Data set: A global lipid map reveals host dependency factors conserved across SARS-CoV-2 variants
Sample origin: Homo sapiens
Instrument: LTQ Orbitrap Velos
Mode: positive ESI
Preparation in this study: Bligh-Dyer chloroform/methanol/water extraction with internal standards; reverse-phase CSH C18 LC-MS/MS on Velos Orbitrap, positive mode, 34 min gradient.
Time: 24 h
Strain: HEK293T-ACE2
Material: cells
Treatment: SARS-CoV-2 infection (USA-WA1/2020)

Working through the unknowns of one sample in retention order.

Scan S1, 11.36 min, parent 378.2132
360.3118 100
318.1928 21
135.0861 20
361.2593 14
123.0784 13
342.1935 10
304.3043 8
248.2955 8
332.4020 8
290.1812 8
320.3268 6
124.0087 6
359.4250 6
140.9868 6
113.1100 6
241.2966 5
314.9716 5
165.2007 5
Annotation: Neutral losses: 2 H2O to 342.1935, C2H4O2 to 318.1928.

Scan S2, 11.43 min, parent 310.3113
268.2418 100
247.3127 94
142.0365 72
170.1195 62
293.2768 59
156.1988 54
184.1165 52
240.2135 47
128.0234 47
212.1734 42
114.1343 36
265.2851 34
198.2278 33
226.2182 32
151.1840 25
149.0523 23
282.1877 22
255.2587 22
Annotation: Ion formula probably C20H40NO+. This scan alone may not settle the call. Some main peaks are unassigned, so the spectrum may be mixed.

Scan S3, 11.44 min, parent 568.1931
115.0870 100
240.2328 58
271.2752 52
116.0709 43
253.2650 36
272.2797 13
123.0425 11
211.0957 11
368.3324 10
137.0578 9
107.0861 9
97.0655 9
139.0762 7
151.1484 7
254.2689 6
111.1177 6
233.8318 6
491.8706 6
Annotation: Small ions: 151.1484 C11H19+, 139.0762 C8H11O2+, 116.0709 C5H10NO2+, 115.0870 C5H11N2O+, 111.1177 C8H15+, 107.0861 C8H11+, 97.0655 C6H9O+.

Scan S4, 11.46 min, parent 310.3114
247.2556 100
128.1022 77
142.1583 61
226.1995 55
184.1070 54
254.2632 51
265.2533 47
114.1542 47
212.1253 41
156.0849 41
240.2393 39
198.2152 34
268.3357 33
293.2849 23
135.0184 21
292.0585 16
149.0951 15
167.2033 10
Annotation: Ion formula probably C20H40NO+. Some main peaks are unassigned, so the spectrum may be mixed.

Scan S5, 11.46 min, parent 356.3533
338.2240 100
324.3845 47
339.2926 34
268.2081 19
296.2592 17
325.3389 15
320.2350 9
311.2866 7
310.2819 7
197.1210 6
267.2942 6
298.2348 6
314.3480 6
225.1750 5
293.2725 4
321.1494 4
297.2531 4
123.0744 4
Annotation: Ion formula probably C22H46NO2+. Some main peaks are unassigned, so the spectrum may be mixed.

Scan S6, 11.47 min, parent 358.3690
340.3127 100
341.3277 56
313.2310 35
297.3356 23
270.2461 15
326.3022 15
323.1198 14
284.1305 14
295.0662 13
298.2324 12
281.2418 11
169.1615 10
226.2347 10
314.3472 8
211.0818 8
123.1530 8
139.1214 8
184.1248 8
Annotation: Ion formula probably C22H48NO2+. Some main peaks are unassigned, so the spectrum may be mixed.

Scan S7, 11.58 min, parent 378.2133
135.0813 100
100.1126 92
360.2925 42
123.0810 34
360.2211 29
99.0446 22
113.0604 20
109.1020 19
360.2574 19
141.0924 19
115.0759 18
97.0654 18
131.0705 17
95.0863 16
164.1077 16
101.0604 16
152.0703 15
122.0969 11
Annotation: Small ions: 164.1077 C10H14NO+, 135.0813 C9H11O+, 123.0810 C8H11O+, 122.0969 C8H12N+, 115.0759 C6H11O2+, 113.0604 C6H9O2+, 109.1020 C8H13+, 101.0604 C5H9O2+, 100.1126 C6H14N+, 99.0446 C5H7O2+, 97.0654 C6H9O+, 95.0863 C7H11+.

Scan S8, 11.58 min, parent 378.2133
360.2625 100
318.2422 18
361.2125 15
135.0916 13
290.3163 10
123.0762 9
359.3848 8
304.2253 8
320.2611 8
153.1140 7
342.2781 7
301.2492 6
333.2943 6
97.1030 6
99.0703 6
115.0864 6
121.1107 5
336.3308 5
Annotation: Small ions: 153.1140 C7H13N4+, 135.0916 C8H11N2+, 115.0864 C5H11N2O+.

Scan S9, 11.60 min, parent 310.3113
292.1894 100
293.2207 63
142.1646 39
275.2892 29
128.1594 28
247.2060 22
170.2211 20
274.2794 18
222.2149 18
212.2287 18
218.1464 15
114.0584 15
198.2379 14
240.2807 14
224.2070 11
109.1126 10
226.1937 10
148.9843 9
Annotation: Ion formula probably C20H40NO+. Some main peaks are unassigned, so the spectrum may be mixed.

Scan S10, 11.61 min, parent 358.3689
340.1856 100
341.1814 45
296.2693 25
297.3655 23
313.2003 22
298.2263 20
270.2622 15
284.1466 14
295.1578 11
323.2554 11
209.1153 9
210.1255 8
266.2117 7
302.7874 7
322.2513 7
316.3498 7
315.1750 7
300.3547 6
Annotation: Ion formula probably C22H48NO2+.

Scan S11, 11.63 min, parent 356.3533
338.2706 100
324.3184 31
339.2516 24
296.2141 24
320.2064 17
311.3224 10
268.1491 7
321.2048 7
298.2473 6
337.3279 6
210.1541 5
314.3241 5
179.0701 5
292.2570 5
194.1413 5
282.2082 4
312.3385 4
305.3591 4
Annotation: Ion formula probably C22H46NO2+. Some main peaks are unassigned, so the spectrum may be mixed.

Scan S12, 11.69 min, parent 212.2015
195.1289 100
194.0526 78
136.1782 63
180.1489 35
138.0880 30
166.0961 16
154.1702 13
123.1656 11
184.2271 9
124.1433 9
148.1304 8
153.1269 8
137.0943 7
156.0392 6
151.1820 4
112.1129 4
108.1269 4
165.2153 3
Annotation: Ion formula probably C13H26NO+. This scan alone may not settle the call. Some main peaks are unassigned, so the spectrum may be mixed.

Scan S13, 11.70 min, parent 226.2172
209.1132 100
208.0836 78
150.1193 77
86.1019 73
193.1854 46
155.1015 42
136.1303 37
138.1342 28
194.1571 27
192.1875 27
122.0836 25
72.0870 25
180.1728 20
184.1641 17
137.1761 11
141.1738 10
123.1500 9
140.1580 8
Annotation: Ion formula probably C14H28NO+. This ion alone may not settle the call. Some main peaks are unassigned, so the spectrum may be mixed.

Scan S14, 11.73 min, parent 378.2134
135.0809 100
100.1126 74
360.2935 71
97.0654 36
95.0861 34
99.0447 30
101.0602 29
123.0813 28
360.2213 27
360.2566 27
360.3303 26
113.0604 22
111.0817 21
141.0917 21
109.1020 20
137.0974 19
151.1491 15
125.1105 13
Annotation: Small ions: 151.1491 C11H19+, 141.0917 C8H13O2+, 137.0974 C9H13O+, 135.0809 C9H11O+, 123.0813 C8H11O+, 113.0604 C6H9O2+, 109.1020 C8H13+, 101.0602 C5H9O2+, 100.1126 C6H14N+, 99.0447 C5H7O2+, 97.0654 C6H9O+, 95.0861 C7H11+.

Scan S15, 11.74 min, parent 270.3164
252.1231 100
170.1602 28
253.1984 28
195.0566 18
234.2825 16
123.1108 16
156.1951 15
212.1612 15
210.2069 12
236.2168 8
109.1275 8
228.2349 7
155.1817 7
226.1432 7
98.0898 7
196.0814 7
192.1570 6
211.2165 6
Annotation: Ion formula probably C18H40N+. Some main peaks are unassigned, so the spectrum may be mixed.

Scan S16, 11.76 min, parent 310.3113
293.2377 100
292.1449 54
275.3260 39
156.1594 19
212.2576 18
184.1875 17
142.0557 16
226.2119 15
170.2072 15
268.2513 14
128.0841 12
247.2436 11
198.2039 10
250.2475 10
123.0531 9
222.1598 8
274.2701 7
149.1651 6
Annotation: Ion formula C20H40NO+; adduct and structure open. This scan alone may not settle the call. Some main peaks are unassigned, so the spectrum may be mixed.

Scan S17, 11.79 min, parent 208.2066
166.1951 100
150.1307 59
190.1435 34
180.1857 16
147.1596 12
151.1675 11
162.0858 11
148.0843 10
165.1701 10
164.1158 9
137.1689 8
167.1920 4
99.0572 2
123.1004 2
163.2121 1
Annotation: Ion formula probably C14H26N+. This scan alone may not settle the call. Some main peaks are unassigned, so the spectrum may be mixed.

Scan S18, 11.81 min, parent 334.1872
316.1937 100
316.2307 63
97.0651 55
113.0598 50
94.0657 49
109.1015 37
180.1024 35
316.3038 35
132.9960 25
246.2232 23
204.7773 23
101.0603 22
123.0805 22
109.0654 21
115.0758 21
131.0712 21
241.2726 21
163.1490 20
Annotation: Ion formula probably C15H28NO7+. This spectrum alone may not be enough to confirm it.

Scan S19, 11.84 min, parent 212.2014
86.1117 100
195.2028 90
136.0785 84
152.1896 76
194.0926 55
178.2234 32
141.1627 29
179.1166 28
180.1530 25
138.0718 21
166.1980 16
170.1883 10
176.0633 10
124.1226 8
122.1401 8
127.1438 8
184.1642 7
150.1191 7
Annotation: Ion formula probably C13H26NO+. Some main peaks are unassigned, so the spectrum may be mixed.

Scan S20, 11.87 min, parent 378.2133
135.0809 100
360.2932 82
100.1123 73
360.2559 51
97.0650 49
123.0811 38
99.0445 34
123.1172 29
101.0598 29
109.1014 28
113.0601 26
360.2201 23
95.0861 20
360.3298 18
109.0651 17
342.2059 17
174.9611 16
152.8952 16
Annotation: Small ions: 135.0809 C9H11O+, 123.1172 C9H15+, 123.0811 C8H11O+, 113.0601 C6H9O2+, 109.1014 C8H13+, 109.0651 C7H9O+, 100.1123 C6H14N+, 99.0445 C5H7O2+, 97.0650 C6H9O+, 95.0861 C7H11+.

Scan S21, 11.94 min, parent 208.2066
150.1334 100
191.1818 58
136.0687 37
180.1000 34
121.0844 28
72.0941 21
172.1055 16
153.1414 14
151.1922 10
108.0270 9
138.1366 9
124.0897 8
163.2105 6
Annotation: Ion formula probably C14H26N+. Some main peaks are unassigned, so the spectrum may be mixed.

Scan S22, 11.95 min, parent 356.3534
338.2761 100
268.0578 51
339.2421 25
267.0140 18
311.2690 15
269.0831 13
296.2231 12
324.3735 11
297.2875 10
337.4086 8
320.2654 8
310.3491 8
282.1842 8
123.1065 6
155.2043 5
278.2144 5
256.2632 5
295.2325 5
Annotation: Ion formula probably C22H46NO2+. Some main peaks are unassigned, so the spectrum may be mixed.

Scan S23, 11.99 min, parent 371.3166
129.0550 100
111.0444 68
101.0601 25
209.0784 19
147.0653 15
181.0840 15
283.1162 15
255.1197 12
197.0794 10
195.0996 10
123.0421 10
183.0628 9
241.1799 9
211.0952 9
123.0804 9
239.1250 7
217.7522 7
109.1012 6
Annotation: Tentatively Di(2-ethylhexyl) adipate, CCCCC(CC)COC(=O)CCCCC(=O)OCC(CC)CCCC (C22H42O4, [M+H]+).
Candidates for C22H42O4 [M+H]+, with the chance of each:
- 0.65 Di(2-ethylhexyl) adipate, CCCCC(CC)COC(=O)CCCCC(=O)OCC(CC)CCCC
- 0.11 Dioctyl adipate, CCCCCCCCOC(=O)CCCCC(=O)OCCCCCCCC
- 0.24 other
Peak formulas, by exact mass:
- 241.1799 C14H25O3+
- 147.0653 C6H11O4+
- 129.0550 C6H9O3+
- 123.0804 C8H11O+
- 111.0444 C6H7O2+
- 109.1012 C8H13+
- 101.0601 C5H9O2+

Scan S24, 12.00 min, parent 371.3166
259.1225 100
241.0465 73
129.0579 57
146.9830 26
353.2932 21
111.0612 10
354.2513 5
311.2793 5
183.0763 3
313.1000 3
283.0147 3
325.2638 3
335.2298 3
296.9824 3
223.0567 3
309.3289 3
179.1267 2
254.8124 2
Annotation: Ion formula C22H43O4+; adduct and structure open. This scan alone may not settle the call. Some main peaks are unassigned, so the spectrum may be mixed.

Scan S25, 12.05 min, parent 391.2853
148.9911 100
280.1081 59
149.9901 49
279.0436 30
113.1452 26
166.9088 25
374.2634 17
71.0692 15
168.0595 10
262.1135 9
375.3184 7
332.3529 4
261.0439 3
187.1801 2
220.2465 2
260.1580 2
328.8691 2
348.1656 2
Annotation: Ion formula C24H39O4+; adduct and structure open. This scan alone may not settle the call. Some main peaks are unassigned, so the spectrum may be mixed.
